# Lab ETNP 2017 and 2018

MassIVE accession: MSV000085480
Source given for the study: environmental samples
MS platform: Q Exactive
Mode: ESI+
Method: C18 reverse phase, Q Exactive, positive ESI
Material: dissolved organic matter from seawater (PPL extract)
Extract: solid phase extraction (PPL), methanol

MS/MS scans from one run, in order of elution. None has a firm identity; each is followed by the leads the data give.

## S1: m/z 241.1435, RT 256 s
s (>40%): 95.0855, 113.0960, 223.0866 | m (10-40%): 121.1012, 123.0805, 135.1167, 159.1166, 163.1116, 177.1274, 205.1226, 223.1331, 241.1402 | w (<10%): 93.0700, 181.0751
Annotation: C13H21O4+; most likely C13H20O4 as [M+H]+. No structure assigned.
Peaks:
  223.1331 C13H19O3+ loss of H2O
  205.1226 C13H17O2+ loss of 2 H2O
  177.1274 C12H17O+ loss of CH2O2 + H2O
  163.1116 C11H15O+ loss of C2H6O3
  159.1166 C12H15+ loss of CH6O4
  135.1167 C10H15+
  123.0805 C8H11O+
  121.1012 C9H13+
  113.0960 C7H13O+
  95.0855 C7H11+
  93.0700 C7H9+

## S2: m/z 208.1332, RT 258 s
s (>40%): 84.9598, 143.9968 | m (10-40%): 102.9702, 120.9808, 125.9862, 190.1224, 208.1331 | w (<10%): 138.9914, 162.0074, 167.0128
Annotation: Ion formula C12H18NO2+; adduct and structure open. This ion alone may not settle the call. Some main peaks are unassigned, so the spectrum may be mixed.

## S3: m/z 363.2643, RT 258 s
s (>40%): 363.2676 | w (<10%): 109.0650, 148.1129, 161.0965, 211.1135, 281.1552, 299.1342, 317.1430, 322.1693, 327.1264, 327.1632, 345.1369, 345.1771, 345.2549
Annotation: Neutral losses: H2O to 345.2549. By mass alone: 109.0650 C7H9O+.

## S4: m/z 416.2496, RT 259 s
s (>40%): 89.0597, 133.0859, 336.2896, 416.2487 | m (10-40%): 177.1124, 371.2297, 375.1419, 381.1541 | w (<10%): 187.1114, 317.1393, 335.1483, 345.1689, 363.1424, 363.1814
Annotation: C17H38NO10+; most likely C17H34O10 as [M+NH4]+. No structure assigned. This scan alone may not settle the call.
Peaks:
  416.2487 precursor
  187.1114 C13H15O+
  177.1124 C8H17O4+
  133.0859 C6H13O3+
  89.0597 C4H9O2+
Possible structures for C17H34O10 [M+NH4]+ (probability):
  COC(=O)COCCOCCOCCOCCOCCOCCOCCO, p=0.31
  something else, p=0.69

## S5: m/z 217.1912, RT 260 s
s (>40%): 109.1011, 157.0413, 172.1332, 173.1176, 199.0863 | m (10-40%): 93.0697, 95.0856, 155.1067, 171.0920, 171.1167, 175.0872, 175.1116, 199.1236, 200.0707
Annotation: Possibly a dimer of the ion at 109.1011. Neutral losses: C2H7N to 172.1332. By mass alone: 172.1332 C9H18NO2+, 109.1011 C8H13+, 95.0856 C7H11+.

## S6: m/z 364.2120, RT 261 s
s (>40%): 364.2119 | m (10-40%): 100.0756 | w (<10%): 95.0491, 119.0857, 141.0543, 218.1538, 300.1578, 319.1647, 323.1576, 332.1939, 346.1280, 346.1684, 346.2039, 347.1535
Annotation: Tentative composition C20H30NO5+. This scan alone may not settle the call.
Peaks:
  364.2119 precursor
  218.1538 C14H20NO+
  141.0543 C7H9O3+
  119.0857 C9H11+
  100.0756 C5H10NO+
  95.0491 C6H7O+

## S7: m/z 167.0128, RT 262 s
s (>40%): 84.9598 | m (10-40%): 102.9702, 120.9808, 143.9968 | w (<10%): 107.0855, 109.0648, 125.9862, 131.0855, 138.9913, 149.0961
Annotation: Reads as inorganic or metal-containing ion.

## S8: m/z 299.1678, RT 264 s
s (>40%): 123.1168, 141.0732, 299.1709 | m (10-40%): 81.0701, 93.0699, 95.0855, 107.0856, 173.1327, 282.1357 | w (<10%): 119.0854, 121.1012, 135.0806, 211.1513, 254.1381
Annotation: Tentative formulas, best first: C16H27O3S+ 0.54. If C16H27O3S+: fragments: 211.1513 C13H23S+, 173.1327 C13H17+, 141.0732 C8H13S+, 135.0806 C9H11O+, 123.1168 C9H15+, 121.1012 C9H13+, 119.0854 C9H11+, 107.0856 C8H11+, 95.0855 C7H11+, 93.0699 C7H9+, 81.0701 C6H9+.

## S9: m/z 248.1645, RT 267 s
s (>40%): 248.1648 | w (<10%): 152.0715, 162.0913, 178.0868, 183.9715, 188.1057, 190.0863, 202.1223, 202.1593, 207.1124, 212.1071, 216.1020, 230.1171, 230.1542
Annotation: C15H22NO2+; most likely C15H21NO2 as [M+H]+. No structure assigned.
Peaks:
  248.1648 precursor
  230.1542 C15H20NO+ loss of H2O
  202.1593 C14H20N+ loss of CH2O2
  202.1223 C13H16NO+ loss of C2H6O
  190.0863 C11H12NO2+ loss of C4H10
  178.0868 C10H12NO2+ loss of C5H10
  162.0913 C10H12NO+ loss of C5H10O
  152.0715 C8H10NO2+ loss of C7H12

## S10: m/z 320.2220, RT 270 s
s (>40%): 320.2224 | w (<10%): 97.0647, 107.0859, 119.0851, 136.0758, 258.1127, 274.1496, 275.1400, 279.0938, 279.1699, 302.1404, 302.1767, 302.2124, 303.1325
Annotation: Tentative composition C19H30NO3+.

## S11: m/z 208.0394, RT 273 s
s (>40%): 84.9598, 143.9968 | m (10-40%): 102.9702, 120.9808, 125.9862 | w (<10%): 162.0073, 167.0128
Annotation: Likely calcium adduct ion: CaC7H10N3O2+.

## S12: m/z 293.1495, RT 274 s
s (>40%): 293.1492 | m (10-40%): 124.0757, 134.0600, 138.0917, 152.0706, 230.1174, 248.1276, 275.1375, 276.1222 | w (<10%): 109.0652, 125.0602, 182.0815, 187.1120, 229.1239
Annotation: C15H21N2O4+; most likely C15H20N2O4 as [M+H]+. No structure assigned.
Peaks:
  293.1492 precursor
  276.1222 C15H18NO4+ loss of NH3
  248.1276 C14H18NO3+ loss of CH3NO
  230.1174 C14H16NO2+ loss of CH5NO2
  187.1120 C13H15O+
  182.0815 C9H12NO3+
  152.0706 C8H10NO2+
  138.0917 C8H12NO+
  134.0600 C8H8NO+
  125.0602 C7H9O2+
  124.0757 C7H10NO+
  109.0652 C7H9O+
Possible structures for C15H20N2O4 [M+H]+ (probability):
  Bripiodionen, CC(C)C1OC(=C2C(=O)C(CC(N)=O)N=C2O)C=CC1C, p=0.17
  Epiderstatin, CC1CC(C)C(O)=NC1=CC(=O)CC1CC(=O)N=C(O)C1, p=0.09
  something else, p=0.74

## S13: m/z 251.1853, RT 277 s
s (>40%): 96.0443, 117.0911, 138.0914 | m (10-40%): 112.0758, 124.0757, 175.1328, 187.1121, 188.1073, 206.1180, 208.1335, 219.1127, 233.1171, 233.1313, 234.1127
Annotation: By mass alone: 138.0914 C8H12NO+, 124.0757 C7H10NO+, 117.0911 C6H13O2+, 112.0758 C6H10NO+, 96.0443 C5H6NO+.

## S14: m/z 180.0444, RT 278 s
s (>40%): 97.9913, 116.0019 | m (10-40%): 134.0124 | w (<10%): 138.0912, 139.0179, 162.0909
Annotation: Likely calcium adduct ion: CaC6H10N3O+.

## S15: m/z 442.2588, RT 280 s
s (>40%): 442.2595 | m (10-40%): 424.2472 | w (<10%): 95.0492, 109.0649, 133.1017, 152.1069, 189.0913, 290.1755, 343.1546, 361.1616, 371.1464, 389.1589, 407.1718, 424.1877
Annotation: Tentative composition C26H36NO5+.
Peaks:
  442.2595 precursor
  424.2472 C26H34NO4+ loss of H2O
  343.1546 C20H23O5+ loss of C6H13N
  290.1755 C17H24NO3+
  189.0913 C12H13O2+
  152.1069 C9H14NO+
  133.1017 C10H13+
  109.0649 C7H9O+
  95.0492 C6H7O+

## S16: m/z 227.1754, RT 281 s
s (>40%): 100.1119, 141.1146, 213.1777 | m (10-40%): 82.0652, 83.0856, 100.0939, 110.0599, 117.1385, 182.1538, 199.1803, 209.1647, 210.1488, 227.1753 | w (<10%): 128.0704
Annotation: Tentatively 1,8-diazacyclotetradecane-2,7-dione, O=C1CCCCC(=O)NCCCCCCN1 (C12H22N2O2, [M+H]+).
Peaks:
  227.1753 precursor
  210.1488 C12H20NO2+ loss of NH3
  209.1647 C12H21N2O+ loss of H2O
  199.1803 C11H23N2O+ loss of CO
  182.1538 C11H20NO+ loss of CH3NO
  128.0704 C6H10NO2+ loss of C6H13N
  117.1385 C6H17N2+
  110.0599 C6H8NO+
  100.1119 C6H14N+
  83.0856 C6H11+
  82.0652 C5H8N+
Possible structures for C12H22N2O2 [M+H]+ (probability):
  1,8-diazacyclotetradecane-2,7-dione, O=C1CCCCC(=O)NCCCCCCN1, p=0.56
  something else, p=0.44

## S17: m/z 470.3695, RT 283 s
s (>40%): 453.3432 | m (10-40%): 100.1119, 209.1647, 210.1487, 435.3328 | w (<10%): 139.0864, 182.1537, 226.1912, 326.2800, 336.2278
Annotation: Tentatively O=C1CCCCC(=O)NCCCCCCNC(=O)CCCCC(=O)NCCCCCCN1 (C24H44N4O4, [M+NH4]+). Class: Lactams.
Peaks:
  453.3432 C24H45N4O4+ loss of NH3
  435.3328 C24H43N4O3+ loss of H2O + NH3
  226.1912 C12H24N3O+
  210.1487 C12H20NO2+
  209.1647 C12H21N2O+
  182.1537 C11H20NO+
  100.1119 C6H14N+
Possible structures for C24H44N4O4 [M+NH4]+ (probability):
  O=C1CCCCC(=O)NCCCCCCNC(=O)CCCCC(=O)NCCCCCCN1, p=0.68
  something else, p=0.32

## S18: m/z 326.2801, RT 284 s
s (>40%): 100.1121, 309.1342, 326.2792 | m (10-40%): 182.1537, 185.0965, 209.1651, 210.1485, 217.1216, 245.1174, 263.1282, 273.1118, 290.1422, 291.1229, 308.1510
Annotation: By mass alone: 100.1121 C6H14N+.

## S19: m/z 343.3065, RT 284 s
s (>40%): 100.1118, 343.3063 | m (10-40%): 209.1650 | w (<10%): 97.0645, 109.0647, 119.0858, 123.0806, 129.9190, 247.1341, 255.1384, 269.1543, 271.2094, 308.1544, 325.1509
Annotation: By mass alone: 123.0806 C8H11O+, 119.0858 C9H11+, 109.0647 C7H9O+, 100.1118 C6H14N+, 97.0645 C6H9O+. Tentative formulas, best first: C18H39N4O2+ 0.10.

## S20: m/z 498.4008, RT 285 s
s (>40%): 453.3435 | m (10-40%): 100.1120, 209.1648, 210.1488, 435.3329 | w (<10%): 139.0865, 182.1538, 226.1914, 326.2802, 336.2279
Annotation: Neutral losses: C2H7N to 453.3435. By mass alone: 100.1120 C6H14N+.

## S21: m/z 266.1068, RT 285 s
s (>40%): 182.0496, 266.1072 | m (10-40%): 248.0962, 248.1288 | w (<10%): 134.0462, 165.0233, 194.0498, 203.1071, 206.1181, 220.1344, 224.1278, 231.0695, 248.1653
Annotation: [M+H]+ of C11H15N5OS, probably CSc1nc(NCC=C(C)CO)c2[nH]cnc2n1. Class: Imidazopyrimidines.
Peaks:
  266.1072 precursor
  248.0962 C11H14N5S+ loss of H2O
  231.0695 C11H11N4S+ loss of H2O + NH3
  182.0496 C6H8N5S+ loss of C5H8O
Possible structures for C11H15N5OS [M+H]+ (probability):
  CSc1nc(NCC=C(C)CO)c2[nH]cnc2n1, p=0.77
  something else, p=0.23

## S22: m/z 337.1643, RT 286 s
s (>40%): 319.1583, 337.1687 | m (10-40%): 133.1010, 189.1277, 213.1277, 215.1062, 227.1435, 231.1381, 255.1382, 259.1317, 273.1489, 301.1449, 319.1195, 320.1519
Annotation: Neutral losses: CH2O2 + H2O to 273.1489. By mass alone: 133.1010 C10H13+.

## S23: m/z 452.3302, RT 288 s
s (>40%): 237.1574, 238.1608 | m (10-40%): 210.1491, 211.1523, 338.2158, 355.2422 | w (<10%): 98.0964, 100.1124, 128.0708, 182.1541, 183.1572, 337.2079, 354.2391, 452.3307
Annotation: Tentative composition C24H43N4O4+. The selected precursor is its M+1 isotope peak.

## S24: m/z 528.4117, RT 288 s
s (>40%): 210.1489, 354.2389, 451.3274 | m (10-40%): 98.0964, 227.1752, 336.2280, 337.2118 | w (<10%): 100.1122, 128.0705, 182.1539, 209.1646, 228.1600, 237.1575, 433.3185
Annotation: By mass alone: 128.0705 C6H10NO2+, 100.1122 C6H14N+, 98.0964 C6H12N+.

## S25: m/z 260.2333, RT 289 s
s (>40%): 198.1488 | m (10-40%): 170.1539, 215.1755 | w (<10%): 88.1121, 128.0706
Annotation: Neutral losses: C2H7N to 215.1755. By mass alone: 170.1539 C10H20NO+. Tentative formulas, best first: C13H30N3O2+ 0.19.

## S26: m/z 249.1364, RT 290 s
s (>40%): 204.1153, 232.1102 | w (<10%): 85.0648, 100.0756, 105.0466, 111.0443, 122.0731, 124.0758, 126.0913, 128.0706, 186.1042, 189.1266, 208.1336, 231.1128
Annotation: C11H22ClN2O2+; most likely C11H21ClN2O2 as [M+H]+. No structure assigned. Class: Fatty Acyls.
Peaks:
  232.1102 C11H19ClNO2+ loss of NH3
  204.1153 C10H19ClNO+ loss of CH3NO
  128.0706 C6H10NO2+
  124.0758 C7H10NO+
  122.0731 C5H13ClN+
  100.0756 C5H10NO+
Possible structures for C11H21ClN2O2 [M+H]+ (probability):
  NC(=O)CCCCC(=O)NCCCCCCl (in silico), p=0.21
  something else, p=0.79

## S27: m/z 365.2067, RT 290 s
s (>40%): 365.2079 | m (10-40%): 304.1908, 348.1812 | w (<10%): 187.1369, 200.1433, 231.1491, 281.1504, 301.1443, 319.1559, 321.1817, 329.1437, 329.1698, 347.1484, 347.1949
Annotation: Ion formula C19H29N2O5+; adduct and structure open. This scan alone may not settle the call.
Peaks:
  365.2079 precursor
  348.1812 C19H26NO5+ loss of NH3
  321.1817 C17H25N2O4+ loss of C2H4O
  304.1908 C18H26NO3+ loss of CH3NO2
  301.1443 C18H21O4+ loss of CH8N2O
  281.1504 C14H21N2O4+ loss of C5H8O
  231.1491 C14H19N2O+
  200.1433 C14H18N+

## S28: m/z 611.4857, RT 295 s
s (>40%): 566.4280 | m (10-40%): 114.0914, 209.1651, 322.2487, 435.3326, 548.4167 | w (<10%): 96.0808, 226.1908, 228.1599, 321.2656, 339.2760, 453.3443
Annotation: Neutral losses: C2H7N to 566.4280. By mass alone: 114.0914 C6H12NO+, 96.0808 C6H10N+.

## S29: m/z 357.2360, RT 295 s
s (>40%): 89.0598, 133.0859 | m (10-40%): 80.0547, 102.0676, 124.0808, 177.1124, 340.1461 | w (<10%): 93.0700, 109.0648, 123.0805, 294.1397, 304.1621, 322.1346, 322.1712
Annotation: By mass alone: 133.0859 C6H13O3+, 123.0805 C8H11O+, 109.0648 C7H9O+, 93.0700 C7H9+, 89.0598 C4H9O2+. Often a marker: 133.0859 (polyethylene glycol unit), 89.0598 (polyethylene glycol unit); isomers are possible.
